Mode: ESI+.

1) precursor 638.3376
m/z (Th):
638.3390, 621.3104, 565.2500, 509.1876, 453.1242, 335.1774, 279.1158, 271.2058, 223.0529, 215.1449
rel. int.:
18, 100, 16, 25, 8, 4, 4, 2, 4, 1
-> Tentative composition C33H54NO7P2+. Confidence 0.59. Observed at 4.9 min.
Possible structures for C33H50O7P2 [M+NH4]+ (probability): CC(C)(C)c1ccc(OP2OCC3(CO2)COP(=O)(Oc2ccc(C(C)(C)C)cc2C(C)(C)C)OC3)c(C(C)(C)C)c1, p=38%; something else, p=62%
Annotated peaks: m/z 453.1242 C21H27O7P2+; m/z 509.1876 C25H35O7P2+; m/z 565.2500 C29H43O7P2+ (C4H11N lost); m/z 621.3104 C33H51O7P2+ (NH3 lost); m/z 638.3390 precursor

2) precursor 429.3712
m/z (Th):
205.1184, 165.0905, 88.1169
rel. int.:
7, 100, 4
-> Tentative composition C29H49O2+. Confidence 0.60. Observed at 4.9 min.
Possible structures for C29H48O2 [M+H]+ (probability): Cc1c(C)c2c(c(C)c1O)CCC(C)(C=CCC(C)CCCC(C)CCCC(C)C)O2, p=26%; C=C(C)C(CCC(C)CCCC(C)C)CCC1(C)CCc2c(C)c(O)c(C)c(C)c2O1, p=3%; Cc1c(C)c2c(c(C)c1O)CCC(C)(CCCC(C)CCCC(C)CCC1CC1C)O2, p=3%; something else, p=68%
Annotated peaks: m/z 165.0905 C10H13O2+

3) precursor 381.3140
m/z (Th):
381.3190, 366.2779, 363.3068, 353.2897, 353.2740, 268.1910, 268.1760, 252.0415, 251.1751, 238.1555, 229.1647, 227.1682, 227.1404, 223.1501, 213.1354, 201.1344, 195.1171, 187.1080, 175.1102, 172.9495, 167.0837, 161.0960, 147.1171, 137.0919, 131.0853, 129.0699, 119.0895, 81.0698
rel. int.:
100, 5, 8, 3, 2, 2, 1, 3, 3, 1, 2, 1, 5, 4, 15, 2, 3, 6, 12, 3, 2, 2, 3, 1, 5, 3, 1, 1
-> The ion is C27H41O+. Another ion of the same compound would help confirm this. Observed at 5.1 min.

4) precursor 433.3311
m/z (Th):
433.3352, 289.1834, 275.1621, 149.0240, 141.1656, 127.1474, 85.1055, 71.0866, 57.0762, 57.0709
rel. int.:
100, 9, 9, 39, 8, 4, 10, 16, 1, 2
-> Ion C27H45O4+, likely [M+H]+ of C27H44O4; structure open. Class: Benzene and substituted derivatives. Confidence 0.99. Observed at 5.1 min.
Possible structures for C27H44O4 [M+H]+ (probability): 2-O-decyl 1-O-nonyl benzene-1,2-dicarboxylate, CCCCCCCCCCOC(=O)c1ccccc1C(=O)OCCCCCCCCC, p=30%; CC(C)CCCCCCCOC(=O)c1ccccc1C(=O)OCCCCCCC(C)C, p=3%; CC(CCCOC(=O)c1ccccc1C(=O)OCCC(C)CC(C)(C)C)CC(C)(C)C (in silico), p=3%; something else, p=64%
Annotated peaks: m/z 57.0709 C4H9+; m/z 71.0866 C5H11+; m/z 127.1474 C9H19+; m/z 141.1656 C10H21+; m/z 149.0240 C8H5O3+; m/z 433.3352 precursor

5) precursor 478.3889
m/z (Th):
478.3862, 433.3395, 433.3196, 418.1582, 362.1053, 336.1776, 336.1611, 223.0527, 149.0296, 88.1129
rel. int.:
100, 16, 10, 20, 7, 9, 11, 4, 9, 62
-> Tentative composition C29H52NO4+. Observed at 5.1 min.

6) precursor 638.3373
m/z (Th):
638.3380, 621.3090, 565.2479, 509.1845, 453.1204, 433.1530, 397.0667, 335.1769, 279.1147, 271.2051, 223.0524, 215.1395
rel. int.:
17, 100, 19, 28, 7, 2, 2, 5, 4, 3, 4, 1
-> Tentative composition C33H54NO7P2+. Confidence 0.59. Observed at 5.1 min.
Possible structures for C33H50O7P2 [M+NH4]+ (probability): CC(C)(C)c1ccc(OP2OCC3(CO2)COP(=O)(Oc2ccc(C(C)(C)C)cc2C(C)(C)C)OC3)c(C(C)(C)C)c1, p=38%; something else, p=62%
Annotated peaks: m/z 453.1204 C21H27O7P2+; m/z 509.1845 C25H35O7P2+; m/z 565.2479 C29H43O7P2+ (C4H11N lost); m/z 621.3090 C33H51O7P2+ (NH3 lost); m/z 638.3380 precursor

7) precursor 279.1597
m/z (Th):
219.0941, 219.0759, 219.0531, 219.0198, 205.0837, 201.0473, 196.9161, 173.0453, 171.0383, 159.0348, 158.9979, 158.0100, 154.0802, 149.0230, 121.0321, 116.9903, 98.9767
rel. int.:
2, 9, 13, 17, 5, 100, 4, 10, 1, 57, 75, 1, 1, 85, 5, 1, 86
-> Likely calcium adduct ion: CaC13H28O2Na+. Confidence 0.75. Observed at 5.2 min.

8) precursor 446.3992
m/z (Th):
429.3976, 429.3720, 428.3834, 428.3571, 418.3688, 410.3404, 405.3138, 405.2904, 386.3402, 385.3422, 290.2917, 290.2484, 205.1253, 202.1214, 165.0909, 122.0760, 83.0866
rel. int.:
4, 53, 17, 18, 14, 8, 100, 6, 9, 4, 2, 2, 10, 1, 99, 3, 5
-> Tentative composition C29H52NO2+. Class: Prenol lipids. Confidence 0.84. Observed at 5.2 min.
Annotated peaks: m/z 83.0866 C6H11+; m/z 165.0909 C10H13O2+; m/z 386.3402 C26H44NO+ (C3H8O lost); m/z 418.3688 C27H48NO2+ (C2H4 lost); m/z 429.3720 C29H49O2+ (NH3 lost)

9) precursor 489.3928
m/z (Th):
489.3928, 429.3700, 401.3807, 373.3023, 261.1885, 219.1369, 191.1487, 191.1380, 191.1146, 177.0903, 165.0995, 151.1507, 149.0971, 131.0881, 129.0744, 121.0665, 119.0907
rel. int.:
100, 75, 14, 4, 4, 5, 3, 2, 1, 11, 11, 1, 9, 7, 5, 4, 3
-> Tentative composition C31H53O4+. Confidence 0.72. Observed at 5.8 min.
Annotated peaks: m/z 121.0665 C8H9O+; m/z 149.0971 C10H13O+; m/z 177.0903 C11H13O2+; m/z 219.1369 C14H19O2+; m/z 401.3807 C28H49O+ (C3H4O3 lost); m/z 429.3700 C29H49O2+ (C2H4O2 lost); m/z 489.3928 precursor

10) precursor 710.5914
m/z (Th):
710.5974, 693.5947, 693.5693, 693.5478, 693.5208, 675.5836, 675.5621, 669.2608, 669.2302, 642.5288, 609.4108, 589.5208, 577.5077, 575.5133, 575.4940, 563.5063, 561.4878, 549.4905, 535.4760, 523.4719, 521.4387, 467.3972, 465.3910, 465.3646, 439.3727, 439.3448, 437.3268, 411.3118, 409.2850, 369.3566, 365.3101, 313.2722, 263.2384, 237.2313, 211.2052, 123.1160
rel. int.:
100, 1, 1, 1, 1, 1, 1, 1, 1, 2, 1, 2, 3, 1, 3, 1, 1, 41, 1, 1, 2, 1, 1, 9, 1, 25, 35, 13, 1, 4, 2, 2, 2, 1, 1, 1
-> Tentative composition C42H80NO7+. Confidence 0.54. Observed at 7.6 min.
Annotated peaks: m/z 313.2722 C19H37O3+; m/z 411.3118 C24H43O5+; m/z 437.3268 C26H45O5+; m/z 439.3448 C26H47O5+; m/z 521.4387 C29H61O7+; m/z 549.4905 C35H65O4+; m/z 575.4940 C33H67O7+; m/z 577.5077 C33H69O7+; m/z 589.5208 C38H69O4+; m/z 642.5288 C37H72NO7+ (C5H8 lost); m/z 710.5974 precursor

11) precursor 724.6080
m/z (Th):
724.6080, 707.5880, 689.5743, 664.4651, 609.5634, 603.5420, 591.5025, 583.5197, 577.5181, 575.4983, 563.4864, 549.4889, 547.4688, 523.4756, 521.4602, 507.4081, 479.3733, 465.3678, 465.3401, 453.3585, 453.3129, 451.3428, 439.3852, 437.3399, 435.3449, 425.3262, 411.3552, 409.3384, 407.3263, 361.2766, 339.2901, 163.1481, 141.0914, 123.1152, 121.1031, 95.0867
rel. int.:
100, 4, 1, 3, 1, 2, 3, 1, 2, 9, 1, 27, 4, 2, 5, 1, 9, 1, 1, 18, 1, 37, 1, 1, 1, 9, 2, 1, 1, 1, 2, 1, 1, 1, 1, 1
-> Tentative composition C43H82NO7+. Observed at 7.8 min.
Annotated peaks: m/z 339.2901 C21H39O3+; m/z 425.3262 C25H45O5+; m/z 451.3428 C27H47O5+; m/z 453.3585 C27H49O5+; m/z 479.3733 C29H51O5+; m/z 521.4602 C33H61O4+; m/z 523.4756 C33H63O4+; m/z 547.4688 C35H63O4+; m/z 549.4889 C35H65O4+; m/z 577.5181 C37H69O4+; m/z 591.5025 C37H67O5+; m/z 707.5880 C43H79O7+ (NH3 lost); m/z 724.6080 precursor

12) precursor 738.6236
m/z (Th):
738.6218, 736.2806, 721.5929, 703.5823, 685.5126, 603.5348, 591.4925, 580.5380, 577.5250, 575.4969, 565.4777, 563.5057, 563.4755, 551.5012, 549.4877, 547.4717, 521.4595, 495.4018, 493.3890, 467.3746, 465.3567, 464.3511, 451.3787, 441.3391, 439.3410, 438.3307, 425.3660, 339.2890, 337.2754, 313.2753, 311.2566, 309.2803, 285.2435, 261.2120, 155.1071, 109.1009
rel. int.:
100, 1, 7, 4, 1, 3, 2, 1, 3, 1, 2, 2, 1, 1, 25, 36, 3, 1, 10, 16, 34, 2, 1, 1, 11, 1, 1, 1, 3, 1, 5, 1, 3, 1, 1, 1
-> Tentative composition C44H84NO7+. Observed at 7.8 min.
Annotated peaks: m/z 285.2435 C17H33O3+; m/z 311.2566 C19H35O3+; m/z 337.2754 C21H37O3+; m/z 439.3410 C26H47O5+; m/z 465.3567 C28H49O5+; m/z 467.3746 C28H51O5+; m/z 493.3890 C30H53O5+; m/z 521.4595 C33H61O4+; m/z 547.4717 C35H63O4+; m/z 549.4877 C35H65O4+; m/z 563.5057 C36H67O4+; m/z 577.5250 C37H69O4+; m/z 603.5348 C39H71O4+; m/z 703.5823 C44H79O6+ (H2O + NH3 lost); m/z 721.5929 C44H81O7+ (NH3 lost); m/z 738.6218 precursor

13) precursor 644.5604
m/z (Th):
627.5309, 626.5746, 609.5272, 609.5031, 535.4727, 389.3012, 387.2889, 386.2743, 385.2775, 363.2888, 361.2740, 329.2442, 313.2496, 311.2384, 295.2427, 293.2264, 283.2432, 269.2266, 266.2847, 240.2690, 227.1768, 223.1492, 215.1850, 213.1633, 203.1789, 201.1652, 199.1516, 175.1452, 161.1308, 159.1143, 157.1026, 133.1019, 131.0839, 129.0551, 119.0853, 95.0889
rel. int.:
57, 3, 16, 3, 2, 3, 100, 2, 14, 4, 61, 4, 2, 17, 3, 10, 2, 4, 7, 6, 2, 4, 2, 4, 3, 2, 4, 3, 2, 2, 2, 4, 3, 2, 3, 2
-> Tentative composition C41H74NO4+. Observed at 7.8 min.
Annotated peaks: m/z 240.2690 C16H34N+; m/z 266.2847 C18H36N+; m/z 269.2266 C20H29+; m/z 293.2264 C22H29+; m/z 311.2384 C22H31O+; m/z 361.2740 C23H37O3+; m/z 387.2889 C25H39O3+; m/z 609.5272 C41H69O3+ (H2O + NH3 lost); m/z 627.5309 C41H71O4+ (NH3 lost)

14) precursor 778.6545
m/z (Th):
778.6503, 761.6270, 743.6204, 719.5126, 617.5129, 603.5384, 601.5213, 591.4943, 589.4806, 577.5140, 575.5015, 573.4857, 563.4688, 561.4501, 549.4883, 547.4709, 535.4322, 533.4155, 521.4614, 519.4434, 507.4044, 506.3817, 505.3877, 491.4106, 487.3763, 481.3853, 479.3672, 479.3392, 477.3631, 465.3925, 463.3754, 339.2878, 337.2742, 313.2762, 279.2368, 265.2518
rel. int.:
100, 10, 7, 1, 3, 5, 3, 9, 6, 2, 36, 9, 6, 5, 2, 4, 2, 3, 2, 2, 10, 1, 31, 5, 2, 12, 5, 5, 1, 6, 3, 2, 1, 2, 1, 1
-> Tentative composition C47H88NO7+. Observed at 8.0 min.
Annotated peaks: m/z 313.2762 C19H37O3+; m/z 339.2878 C21H39O3+; m/z 463.3754 C29H51O4+; m/z 465.3925 C29H53O4+; m/z 479.3392 C28H47O6+; m/z 491.4106 C31H55O4+; m/z 505.3877 C31H53O5+; m/z 507.4044 C31H55O5+; m/z 519.4434 C33H59O4+; m/z 521.4614 C33H61O4+; m/z 535.4322 C33H59O5+; m/z 547.4709 C35H63O4+; m/z 549.4883 C35H65O4+; m/z 561.4501 C35H61O5+; m/z 563.4688 C35H63O5+; m/z 573.4857 C37H65O4+; m/z 575.5015 C37H67O4+; m/z 589.4806 C37H65O5+; m/z 591.4943 C37H67O5+; m/z 601.5213 C39H69O4+; m/z 603.5384 C39H71O4+; m/z 617.5129 C39H69O5+; m/z 743.6204 C47H83O6+ (H2O + NH3 lost); m/z 761.6270 C47H85O7+ (NH3 lost); m/z 778.6503 precursor

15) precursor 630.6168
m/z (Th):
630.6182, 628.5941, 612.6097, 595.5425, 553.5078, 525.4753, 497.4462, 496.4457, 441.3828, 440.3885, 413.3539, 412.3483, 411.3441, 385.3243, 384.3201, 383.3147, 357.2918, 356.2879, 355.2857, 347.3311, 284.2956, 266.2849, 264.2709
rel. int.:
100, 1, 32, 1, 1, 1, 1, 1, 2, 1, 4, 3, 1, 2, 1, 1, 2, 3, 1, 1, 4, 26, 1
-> [M+H]+ of C42H79NO2; probably N-(3-hydroxyoctadec-4-en-2-yl)tetracosa-2,4-dienamide, CCCCCCCCCCCCCC=CC(O)C(C)NC(=O)C=CC=CCCCCCCCCCCCCCCCCCCC or a near isomer. Confidence 0.72. Observed at 8.1 min.
Possible structures for C42H79NO2 [M+H]+ (probability): N-(3-hydroxyoctadec-4-en-2-yl)tetracosa-2,4-dienamide, CCCCCCCCCCCCCC=CC(O)C(C)NC(=O)C=CC=CCCCCCCCCCCCCCCCCCCC, p=72%; something else, p=28%
Annotated peaks: m/z 266.2849 C18H36N+; m/z 284.2956 C18H38NO+; m/z 347.3311 C24H43O+; m/z 612.6097 C42H78NO+ (H2O lost); m/z 630.6182 precursor

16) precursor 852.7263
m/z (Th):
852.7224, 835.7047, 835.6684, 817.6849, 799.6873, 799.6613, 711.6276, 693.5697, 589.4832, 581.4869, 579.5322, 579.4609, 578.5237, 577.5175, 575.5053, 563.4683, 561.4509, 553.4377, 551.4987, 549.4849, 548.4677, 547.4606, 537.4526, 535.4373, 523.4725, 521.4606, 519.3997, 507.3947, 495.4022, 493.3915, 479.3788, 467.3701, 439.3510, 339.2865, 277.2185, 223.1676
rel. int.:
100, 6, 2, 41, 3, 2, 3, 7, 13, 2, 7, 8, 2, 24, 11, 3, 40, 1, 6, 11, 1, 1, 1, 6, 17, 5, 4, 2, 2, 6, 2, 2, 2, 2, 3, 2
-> Tentative composition C51H98NO8+. Class: Glycerolipids. Confidence 0.86. Observed at 8.3 min.
Annotated peaks: m/z 277.2185 C18H29O2+; m/z 493.3915 C30H53O5+; m/z 495.4022 C30H55O5+; m/z 521.4606 C33H61O4+; m/z 523.4725 C33H63O4+; m/z 535.4373 C33H59O5+; m/z 549.4849 C35H65O4+; m/z 563.4683 C35H63O5+; m/z 575.5053 C37H67O4+; m/z 577.5175 C37H69O4+; m/z 579.4609 C35H63O6+; m/z 579.5322 C37H71O4+; m/z 693.5697 C42H77O7+; m/z 799.6873 C51H91O6+ (2 H2O + NH3 lost); m/z 835.7047 C51H95O8+ (NH3 lost); m/z 852.7224 precursor

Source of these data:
Organism or sample type: Homo sapiens
Dose: 1 uM
Material: white adipose tissue
Time: 7 days
Method: positive ion mode
Study: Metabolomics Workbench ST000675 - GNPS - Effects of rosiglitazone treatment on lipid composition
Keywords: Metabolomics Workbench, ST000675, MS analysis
